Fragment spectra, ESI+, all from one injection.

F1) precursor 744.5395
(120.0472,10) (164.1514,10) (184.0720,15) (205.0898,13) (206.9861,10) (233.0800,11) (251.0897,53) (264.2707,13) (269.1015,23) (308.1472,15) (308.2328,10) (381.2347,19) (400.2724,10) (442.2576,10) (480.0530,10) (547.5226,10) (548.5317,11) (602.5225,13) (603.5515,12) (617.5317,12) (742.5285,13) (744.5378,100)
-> Ranked ion formulas (unconfirmed): C44H74NO8+, score 0.26. Observed at 726 s.

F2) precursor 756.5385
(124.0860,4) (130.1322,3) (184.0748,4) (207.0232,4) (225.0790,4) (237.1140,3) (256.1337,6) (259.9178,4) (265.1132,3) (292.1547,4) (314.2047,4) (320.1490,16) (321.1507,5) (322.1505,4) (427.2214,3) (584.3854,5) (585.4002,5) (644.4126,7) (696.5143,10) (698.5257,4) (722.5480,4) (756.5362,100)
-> Neutral losses: H2S to 722.5480, C2H4O2 to 696.5143. Observed at 738 s.

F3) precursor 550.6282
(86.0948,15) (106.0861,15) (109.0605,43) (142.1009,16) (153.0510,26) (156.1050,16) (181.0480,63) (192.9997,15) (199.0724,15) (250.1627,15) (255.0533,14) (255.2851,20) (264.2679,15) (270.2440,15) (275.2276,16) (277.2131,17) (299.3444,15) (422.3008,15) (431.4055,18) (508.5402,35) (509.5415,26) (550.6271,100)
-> Ion formula probably C38H80N+. Some main peaks are unassigned, so the spectrum may be mixed. Observed at 756 s.

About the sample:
Organism: Pseudomonas aeruginosa
Mass spectrometer: maXis
Study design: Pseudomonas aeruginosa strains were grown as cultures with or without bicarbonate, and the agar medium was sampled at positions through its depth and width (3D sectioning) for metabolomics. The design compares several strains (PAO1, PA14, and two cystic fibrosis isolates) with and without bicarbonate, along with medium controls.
Run details: treatment: no bicarbonate (control); strain: PA14
Dataset: Bicarbonate and Pseudomonas 3D
